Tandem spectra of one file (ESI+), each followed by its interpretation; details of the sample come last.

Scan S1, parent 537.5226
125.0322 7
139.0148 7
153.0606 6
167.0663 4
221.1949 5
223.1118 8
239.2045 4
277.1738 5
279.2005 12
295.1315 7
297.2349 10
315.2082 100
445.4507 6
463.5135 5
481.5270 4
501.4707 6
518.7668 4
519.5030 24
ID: Ion formula probably C35H69O3+. This scan alone may not settle the call. Some main peaks are unassigned, so the spectrum may be mixed. RT 23.7 min.

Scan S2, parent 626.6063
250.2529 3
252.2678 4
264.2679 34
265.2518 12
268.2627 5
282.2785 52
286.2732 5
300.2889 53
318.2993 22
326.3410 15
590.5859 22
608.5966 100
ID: Tentatively the lipid Cer 39:0;O3 (C39H79NO4, [M+H]+). RT 23.7 min.
Assigned peaks: 252.2678 = C17H34N+ | 264.2679 = C18H34N+ | 265.2518 = C18H33O+ | 268.2627 = C17H34NO+ | 282.2785 = C18H36NO+ | 286.2732 = C17H36NO2+ | 300.2889 = C18H38NO2+ | 318.2993 = C18H40NO3+ | 326.3410 = C21H44NO+ | 590.5859 = C39H76NO2+ (loss of 2 H2O) | 608.5966 = C39H78NO3+ (loss of H2O)

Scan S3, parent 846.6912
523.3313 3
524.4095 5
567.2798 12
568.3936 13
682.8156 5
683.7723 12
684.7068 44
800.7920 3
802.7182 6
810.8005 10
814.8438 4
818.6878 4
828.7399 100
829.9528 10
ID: Ion formula probably C48H97NO8P+. This scan alone may not settle the call. RT 23.7 min.

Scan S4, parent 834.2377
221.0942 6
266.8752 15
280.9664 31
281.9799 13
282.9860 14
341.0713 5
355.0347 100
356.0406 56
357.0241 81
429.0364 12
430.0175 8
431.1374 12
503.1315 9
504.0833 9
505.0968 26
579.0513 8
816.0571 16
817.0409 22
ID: Likely siloxane background ion. This scan alone may not settle the call. RT 23.8 min.

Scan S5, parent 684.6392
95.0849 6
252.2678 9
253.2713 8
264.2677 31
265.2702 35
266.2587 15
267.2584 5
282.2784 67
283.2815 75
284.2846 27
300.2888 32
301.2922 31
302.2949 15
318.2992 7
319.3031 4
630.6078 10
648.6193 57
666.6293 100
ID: The ion is C42H84NO5+. The selected precursor is its M+2 isotope peak. RT 23.8 min.

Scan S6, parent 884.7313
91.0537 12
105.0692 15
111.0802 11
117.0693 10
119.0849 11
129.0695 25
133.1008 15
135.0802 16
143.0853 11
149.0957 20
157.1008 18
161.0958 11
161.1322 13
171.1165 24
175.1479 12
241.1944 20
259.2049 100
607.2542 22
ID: Ion formula probably C55H98NO7+. RT 23.9 min.
Assigned peaks: 91.0537 = C7H7+ | 105.0692 = C8H9+ | 111.0802 = C7H11O+ | 117.0693 = C9H9+ | 119.0849 = C9H11+ | 129.0695 = C10H9+ | 133.1008 = C10H13+ | 135.0802 = C9H11O+ | 143.0853 = C11H11+ | 149.0957 = C10H13O+ | 157.1008 = C12H13+ | 161.0958 = C11H13O+ | 161.1322 = C12H17+ | 171.1165 = C13H15+ | 175.1479 = C13H19+ | 241.1944 = C18H25+ | 259.2049 = C18H27O+

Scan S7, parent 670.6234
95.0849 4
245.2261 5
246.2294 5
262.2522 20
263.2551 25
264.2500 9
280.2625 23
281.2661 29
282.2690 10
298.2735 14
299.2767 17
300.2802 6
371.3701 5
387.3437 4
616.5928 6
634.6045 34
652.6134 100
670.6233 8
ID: The ion is C41H82NO5+. The selected precursor is its M+2 isotope peak. RT 23.9 min.

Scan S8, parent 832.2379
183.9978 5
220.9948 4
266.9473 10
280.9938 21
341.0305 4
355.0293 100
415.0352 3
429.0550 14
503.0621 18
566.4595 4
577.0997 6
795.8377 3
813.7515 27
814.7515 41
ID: Likely siloxane background ion. This scan alone may not settle the call. RT 24.0 min.

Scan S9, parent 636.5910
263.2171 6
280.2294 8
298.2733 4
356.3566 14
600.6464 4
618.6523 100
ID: Ion formula probably C40H78NO4+. Some main peaks are unassigned, so the spectrum may be mixed. RT 24.0 min.

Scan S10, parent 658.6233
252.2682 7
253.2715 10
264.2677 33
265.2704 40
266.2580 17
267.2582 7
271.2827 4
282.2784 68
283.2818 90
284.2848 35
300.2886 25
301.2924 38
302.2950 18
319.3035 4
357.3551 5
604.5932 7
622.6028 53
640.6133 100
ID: The ion is C40H82NO5+. The selected precursor is its M+2 isotope peak. RT 24.0 min.

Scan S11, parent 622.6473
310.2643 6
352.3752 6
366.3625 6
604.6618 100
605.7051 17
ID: Likely inorganic or metal-containing ion. This scan alone may not settle the call. RT 24.1 min.

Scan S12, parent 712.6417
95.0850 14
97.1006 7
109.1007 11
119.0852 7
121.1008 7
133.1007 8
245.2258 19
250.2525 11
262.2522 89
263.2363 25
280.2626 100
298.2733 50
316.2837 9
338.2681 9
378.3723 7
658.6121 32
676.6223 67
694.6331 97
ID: Tentatively the lipid Cer 43:1;O5 (C43H85NO6, [M+H]+). RT 24.1 min.
Assigned peaks: 95.0850 = C7H11+ | 97.1006 = C7H13+ | 109.1007 = C8H13+ | 119.0852 = C9H11+ | 121.1008 = C9H13+ | 133.1007 = C10H13+ | 245.2258 = C18H29+ | 250.2525 = C17H32N+ | 262.2522 = C18H32N+ | 263.2363 = C18H31O+ | 280.2626 = C18H34NO+ | 298.2733 = C18H36NO2+ | 316.2837 = C18H38NO3+ | 338.2681 = C20H36NO3+ | 378.3723 = C25H48NO+ | 658.6121 = C43H80NO3+ (loss of 3 H2O) | 676.6223 = C43H82NO4+ (loss of 2 H2O) | 694.6331 = C43H84NO5+ (loss of H2O)

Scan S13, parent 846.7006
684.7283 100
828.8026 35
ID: Ion formula probably C48H96NO10+. This scan alone may not settle the call. RT 24.1 min.

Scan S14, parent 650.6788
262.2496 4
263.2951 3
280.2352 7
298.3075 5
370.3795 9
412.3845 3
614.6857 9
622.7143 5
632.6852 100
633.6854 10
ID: Ion formula probably C43H88NO2+. This scan alone may not settle the call. RT 24.1 min.

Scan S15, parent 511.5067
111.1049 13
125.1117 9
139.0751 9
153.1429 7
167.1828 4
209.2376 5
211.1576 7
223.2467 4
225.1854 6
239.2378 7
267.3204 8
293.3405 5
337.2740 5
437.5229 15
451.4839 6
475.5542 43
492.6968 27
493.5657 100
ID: The ion is C33H67O3+. This scan alone may not settle the call. Some main peaks are unassigned, so the spectrum may be mixed. RT 24.1 min.

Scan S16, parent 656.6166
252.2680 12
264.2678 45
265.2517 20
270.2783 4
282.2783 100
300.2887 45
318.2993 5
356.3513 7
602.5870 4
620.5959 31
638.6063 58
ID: Tentatively the lipid Cer 40:0;O4 (C40H81NO5, [M+H]+). RT 24.1 min.
Assigned peaks: 252.2680 = C17H34N+ | 264.2678 = C18H34N+ | 265.2517 = C18H33O+ | 282.2783 = C18H36NO+ | 300.2887 = C18H38NO2+ | 318.2993 = C18H40NO3+ | 356.3513 = C22H46NO2+ | 602.5870 = C40H76NO2+ (loss of 3 H2O) | 620.5959 = C40H78NO3+ (loss of 2 H2O) | 638.6063 = C40H80NO4+ (loss of H2O)

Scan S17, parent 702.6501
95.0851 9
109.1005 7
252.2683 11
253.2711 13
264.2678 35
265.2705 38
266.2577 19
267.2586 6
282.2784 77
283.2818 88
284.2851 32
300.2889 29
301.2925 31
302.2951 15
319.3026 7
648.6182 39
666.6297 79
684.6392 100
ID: Ion formula probably C42H86NO6+. The selected precursor is its M+2 isotope peak. RT 24.2 min.

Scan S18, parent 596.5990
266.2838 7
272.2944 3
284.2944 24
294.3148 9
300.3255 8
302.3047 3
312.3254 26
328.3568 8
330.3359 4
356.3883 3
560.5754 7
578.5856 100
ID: Likely the lipid Cer 38:0;O2 (C38H77NO3, [M+H]+). RT 24.2 min.
Assigned peaks: 266.2838 = C18H36N+ | 284.2944 = C18H38NO+ | 294.3148 = C20H40N+ | 300.3255 = C19H42NO+ | 312.3254 = C20H42NO+ | 328.3568 = C21H46NO+ | 560.5754 = C38H74NO+ (loss of 2 H2O) | 578.5856 = C38H76NO2+ (loss of H2O)

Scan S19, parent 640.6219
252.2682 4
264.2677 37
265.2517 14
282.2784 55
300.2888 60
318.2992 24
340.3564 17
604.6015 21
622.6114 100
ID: Likely the lipid Cer 40:0;O3 (C40H81NO4, [M+H]+). RT 24.2 min.
Assigned peaks: 252.2682 = C17H34N+ | 264.2677 = C18H34N+ | 265.2517 = C18H33O+ | 282.2784 = C18H36NO+ | 300.2888 = C18H38NO2+ | 318.2992 = C18H40NO3+ | 340.3564 = C22H46NO+ | 604.6015 = C40H78NO2+ (loss of 2 H2O) | 622.6114 = C40H80NO3+ (loss of H2O)

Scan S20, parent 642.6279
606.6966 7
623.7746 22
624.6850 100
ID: The ion is C40H82NO4+. The selected precursor is its M+2 isotope peak. RT 24.2 min.

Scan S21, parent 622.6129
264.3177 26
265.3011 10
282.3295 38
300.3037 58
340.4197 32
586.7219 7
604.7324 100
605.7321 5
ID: Ion formula probably C40H80NO3+. Another ion of the same compound would help confirm this. RT 24.2 min.

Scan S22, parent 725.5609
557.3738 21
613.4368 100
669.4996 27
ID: Neutral losses: C4H8 to 669.4996. Candidate ion formulas, none certain: C46H78O4P+ (score 0.24, explains 100%). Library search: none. RT 24.3 min.

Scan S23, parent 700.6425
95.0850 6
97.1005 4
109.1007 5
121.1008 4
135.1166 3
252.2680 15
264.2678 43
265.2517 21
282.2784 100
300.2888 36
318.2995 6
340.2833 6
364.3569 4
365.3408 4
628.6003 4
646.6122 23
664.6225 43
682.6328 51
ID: C42H86NO6+; most likely C42H85NO6 as [M+H]+. No structure assigned. Likely class: Sphingolipids. RT 24.3 min.
Assigned peaks: 95.0850 = C7H11+ | 109.1007 = C8H13+ | 252.2680 = C17H34N+ | 264.2678 = C18H34N+ | 265.2517 = C18H33O+ | 282.2784 = C18H36NO+ | 300.2888 = C18H38NO2+ | 318.2995 = C18H40NO3+ | 340.2833 = C20H38NO3+ | 364.3569 = C24H46NO+ | 628.6003 = C42H78NO2+ (loss of H8O4) | 646.6122 = C42H80NO3+ (loss of 3 H2O) | 664.6225 = C42H82NO4+ (loss of 2 H2O) | 682.6328 = C42H84NO5+ (loss of H2O)

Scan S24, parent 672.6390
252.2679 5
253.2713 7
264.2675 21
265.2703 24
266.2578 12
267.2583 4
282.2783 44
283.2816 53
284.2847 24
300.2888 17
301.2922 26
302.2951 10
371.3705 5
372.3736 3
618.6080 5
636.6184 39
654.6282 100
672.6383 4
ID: The ion is C41H84NO5+. The selected precursor is its M+2 isotope peak. RT 24.3 min.

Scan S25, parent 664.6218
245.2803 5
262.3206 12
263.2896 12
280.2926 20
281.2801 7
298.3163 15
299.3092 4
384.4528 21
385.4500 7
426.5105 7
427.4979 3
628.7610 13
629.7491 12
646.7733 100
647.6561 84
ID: The ion is C42H82NO4+. This scan alone may not settle the call. Some main peaks are unassigned, so the spectrum may be mixed. RT 24.3 min.

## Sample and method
Source given for the study: soil microbial community
MS platform: LTQ Orbitrap Velos Pro
Study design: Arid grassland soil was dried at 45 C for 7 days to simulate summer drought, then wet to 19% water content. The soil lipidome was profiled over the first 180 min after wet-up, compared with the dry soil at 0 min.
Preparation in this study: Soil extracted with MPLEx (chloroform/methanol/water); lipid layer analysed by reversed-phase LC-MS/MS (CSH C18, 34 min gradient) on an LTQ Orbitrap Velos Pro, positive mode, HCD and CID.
Treatment: dry soil, no rewetting
Time: 0 min after wet-up
Material: arid grassland soil
Method: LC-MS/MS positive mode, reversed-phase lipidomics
Dataset: Influence of drought and wet-up on the soil lipidome (PNNL Soils SFA)
